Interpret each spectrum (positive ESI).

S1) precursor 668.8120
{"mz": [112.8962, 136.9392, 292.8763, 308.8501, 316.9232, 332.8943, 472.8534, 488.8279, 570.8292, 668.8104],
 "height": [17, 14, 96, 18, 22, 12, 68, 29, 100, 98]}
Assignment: Reads as inorganic or metal-containing ion. Confidence 0.80. RT = 0.4 min

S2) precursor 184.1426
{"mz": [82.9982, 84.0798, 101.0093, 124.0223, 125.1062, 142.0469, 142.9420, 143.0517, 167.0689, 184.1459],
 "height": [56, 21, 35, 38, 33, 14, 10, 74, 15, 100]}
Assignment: Small ions: 84.0798 C5H10N+. Formula: undetermined. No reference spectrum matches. RT = 0.1 min

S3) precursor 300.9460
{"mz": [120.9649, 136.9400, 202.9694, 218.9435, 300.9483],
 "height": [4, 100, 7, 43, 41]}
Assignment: Reads as inorganic or metal-containing ion. Confidence 0.80. RT = 0.4 min

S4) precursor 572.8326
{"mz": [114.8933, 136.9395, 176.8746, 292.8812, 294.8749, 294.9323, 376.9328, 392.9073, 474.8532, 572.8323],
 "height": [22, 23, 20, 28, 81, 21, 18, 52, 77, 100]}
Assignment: Reads as inorganic or metal-containing ion. Confidence 0.80. RT = 0.5 min

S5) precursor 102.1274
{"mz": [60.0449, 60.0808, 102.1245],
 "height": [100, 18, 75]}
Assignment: Losses from the precursor: C3H6 to 60.0808. Small ions: 60.0808 C3H10N+. Formula: undetermined. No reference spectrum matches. RT = 0.1 min

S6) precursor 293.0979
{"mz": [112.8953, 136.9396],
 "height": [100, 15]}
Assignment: Reads as inorganic or metal-containing ion. Confidence 0.80. RT = 0.4 min

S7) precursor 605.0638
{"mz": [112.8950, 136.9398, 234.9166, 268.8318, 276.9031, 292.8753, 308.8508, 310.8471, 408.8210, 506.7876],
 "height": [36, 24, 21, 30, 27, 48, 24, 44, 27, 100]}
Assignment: Reads as inorganic or metal-containing ion. Confidence 0.80. RT = 0.4 min

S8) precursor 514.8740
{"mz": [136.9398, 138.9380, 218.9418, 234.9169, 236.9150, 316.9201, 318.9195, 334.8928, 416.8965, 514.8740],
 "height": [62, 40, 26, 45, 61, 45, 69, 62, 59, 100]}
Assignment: Reads as inorganic or metal-containing ion. Confidence 0.80. RT = 0.4 min

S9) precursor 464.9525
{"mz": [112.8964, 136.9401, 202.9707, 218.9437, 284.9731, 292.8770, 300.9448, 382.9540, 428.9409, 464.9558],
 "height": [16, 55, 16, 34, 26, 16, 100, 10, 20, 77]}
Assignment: Reads as inorganic or metal-containing ion. Confidence 0.80. RT = 0.5 min

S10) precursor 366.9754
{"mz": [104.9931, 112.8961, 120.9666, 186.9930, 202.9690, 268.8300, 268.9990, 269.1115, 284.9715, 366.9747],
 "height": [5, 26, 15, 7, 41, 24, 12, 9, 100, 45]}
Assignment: Reads as inorganic or metal-containing ion. Confidence 0.80. RT = 0.5 min

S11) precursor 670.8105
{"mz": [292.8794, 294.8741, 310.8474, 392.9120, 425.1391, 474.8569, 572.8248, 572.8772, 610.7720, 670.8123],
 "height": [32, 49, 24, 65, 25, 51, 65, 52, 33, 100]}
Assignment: Reads as inorganic or metal-containing ion. Confidence 0.80. RT = 0.5 min

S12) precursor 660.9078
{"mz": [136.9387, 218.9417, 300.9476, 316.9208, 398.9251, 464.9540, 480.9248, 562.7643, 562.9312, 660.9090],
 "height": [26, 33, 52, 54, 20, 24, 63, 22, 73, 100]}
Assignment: Reads as inorganic or metal-containing ion. Confidence 0.80. RT = 0.4 min

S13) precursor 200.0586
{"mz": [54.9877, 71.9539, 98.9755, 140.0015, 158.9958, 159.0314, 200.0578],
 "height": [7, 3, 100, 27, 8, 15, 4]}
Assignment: Reads as calcium adduct ion (CaC7H14NO3+). Confidence 0.58. RT = 0.1 min

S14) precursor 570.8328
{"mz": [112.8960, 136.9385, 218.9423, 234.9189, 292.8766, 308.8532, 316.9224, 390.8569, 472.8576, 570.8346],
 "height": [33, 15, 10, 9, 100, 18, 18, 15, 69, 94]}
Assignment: Reads as inorganic or metal-containing ion. Confidence 0.80. RT = 0.5 min

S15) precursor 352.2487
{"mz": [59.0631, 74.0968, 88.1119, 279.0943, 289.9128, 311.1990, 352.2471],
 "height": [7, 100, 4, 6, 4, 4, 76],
 "label": ["", "C4H12N+", "C5H14N+", "", "", "", "C20H34NO4+ precursor"]}
Assignment: Best ion formula, uncertain: C20H34NO4+. This spectrum alone may not be enough to confirm it. Confidence 0.74. RT = 0.2 min

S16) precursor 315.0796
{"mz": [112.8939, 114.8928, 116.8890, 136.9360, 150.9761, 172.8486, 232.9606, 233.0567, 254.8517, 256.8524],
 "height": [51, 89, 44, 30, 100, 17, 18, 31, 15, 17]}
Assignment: The ion is C10H16N2NaO8+. This ion alone may not settle the call. RT = 0.4 min

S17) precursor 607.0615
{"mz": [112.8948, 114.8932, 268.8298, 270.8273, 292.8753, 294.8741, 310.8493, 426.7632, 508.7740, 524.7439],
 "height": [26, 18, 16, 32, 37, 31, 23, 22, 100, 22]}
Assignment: Reads as inorganic or metal-containing ion. Confidence 0.80. RT = 0.4 min

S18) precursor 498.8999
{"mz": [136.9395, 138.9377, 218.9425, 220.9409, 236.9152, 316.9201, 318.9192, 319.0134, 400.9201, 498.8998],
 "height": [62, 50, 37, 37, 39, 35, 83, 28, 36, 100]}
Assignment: Reads as inorganic or metal-containing ion. Confidence 0.80. RT = 0.4 min

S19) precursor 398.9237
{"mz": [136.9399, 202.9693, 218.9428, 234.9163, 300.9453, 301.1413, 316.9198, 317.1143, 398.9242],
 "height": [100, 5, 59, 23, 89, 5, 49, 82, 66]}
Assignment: Reads as inorganic or metal-containing ion. Confidence 0.80. RT = 0.5 min

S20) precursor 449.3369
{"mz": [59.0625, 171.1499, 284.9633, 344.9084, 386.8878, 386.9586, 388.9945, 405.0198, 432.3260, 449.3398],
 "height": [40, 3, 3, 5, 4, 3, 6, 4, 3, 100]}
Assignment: Small ions: 171.1499 C9H19N2O+. Formula: undetermined. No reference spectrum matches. RT = 0.3 min

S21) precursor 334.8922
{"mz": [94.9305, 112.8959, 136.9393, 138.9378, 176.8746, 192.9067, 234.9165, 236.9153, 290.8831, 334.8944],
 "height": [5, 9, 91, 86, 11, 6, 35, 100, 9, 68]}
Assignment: Reads as inorganic or metal-containing ion. Confidence 0.80. RT = 0.5 min

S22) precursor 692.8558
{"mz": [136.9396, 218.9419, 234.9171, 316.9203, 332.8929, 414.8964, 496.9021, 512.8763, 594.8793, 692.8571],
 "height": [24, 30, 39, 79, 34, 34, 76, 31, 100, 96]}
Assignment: Reads as inorganic or metal-containing ion. Confidence 0.80. RT = 0.4 min

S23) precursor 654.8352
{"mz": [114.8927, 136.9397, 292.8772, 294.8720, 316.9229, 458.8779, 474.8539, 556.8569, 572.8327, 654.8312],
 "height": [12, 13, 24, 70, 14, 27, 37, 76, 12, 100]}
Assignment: Reads as inorganic or metal-containing ion. Confidence 0.80. RT = 0.4 min

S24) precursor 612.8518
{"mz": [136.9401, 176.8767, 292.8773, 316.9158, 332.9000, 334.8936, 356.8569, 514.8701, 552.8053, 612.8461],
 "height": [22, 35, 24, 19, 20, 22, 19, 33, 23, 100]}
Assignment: Reads as inorganic or metal-containing ion. Confidence 0.80. RT = 0.5 min

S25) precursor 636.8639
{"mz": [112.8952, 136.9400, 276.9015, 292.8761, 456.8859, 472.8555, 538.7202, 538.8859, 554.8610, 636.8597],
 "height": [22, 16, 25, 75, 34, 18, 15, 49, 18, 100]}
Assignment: Reads as inorganic or metal-containing ion. Confidence 0.80. RT = 0.4 min

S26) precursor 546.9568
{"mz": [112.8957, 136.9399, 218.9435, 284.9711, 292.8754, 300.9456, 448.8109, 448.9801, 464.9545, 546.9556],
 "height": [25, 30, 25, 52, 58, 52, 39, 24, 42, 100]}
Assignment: Reads as inorganic or metal-containing ion. Confidence 0.80. RT = 0.4 min

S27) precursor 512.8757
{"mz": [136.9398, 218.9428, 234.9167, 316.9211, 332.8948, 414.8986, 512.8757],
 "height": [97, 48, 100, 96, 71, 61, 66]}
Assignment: Reads as inorganic or metal-containing ion. Confidence 0.80. RT = 0.4 min

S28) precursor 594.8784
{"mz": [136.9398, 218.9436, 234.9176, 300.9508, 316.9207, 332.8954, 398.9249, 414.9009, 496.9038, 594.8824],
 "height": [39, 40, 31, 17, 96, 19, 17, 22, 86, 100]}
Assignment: Reads as inorganic or metal-containing ion. Confidence 0.80. RT = 0.5 min

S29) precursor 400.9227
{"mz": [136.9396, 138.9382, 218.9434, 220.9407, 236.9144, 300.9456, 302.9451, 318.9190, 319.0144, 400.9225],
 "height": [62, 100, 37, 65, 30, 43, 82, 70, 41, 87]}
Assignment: Reads as inorganic or metal-containing ion. Confidence 0.80. RT = 0.4 min

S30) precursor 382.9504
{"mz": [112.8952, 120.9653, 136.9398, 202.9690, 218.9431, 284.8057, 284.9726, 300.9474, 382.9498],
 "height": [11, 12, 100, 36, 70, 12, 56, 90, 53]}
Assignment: Reads as inorganic or metal-containing ion. Confidence 0.80. RT = 0.4 min

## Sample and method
Species: Homo sapiens
Study design: Plasma from bariatric weight loss clinic patients with different glycemic status (normoglycemic, pre-diabetic, diabetic) and with or without neuropathy was profiled by untargeted metabolomics. The design allows comparing glycemic groups and neuropathy status.
Method: reversed-phase LC-MS positive mode QTOF
Neuropathy: absent
Clinical group: diabetic
Material: plasma
Project: Metabolomics Workbench ST000743 - GNPS - Metabolomics of bariatric weight loss
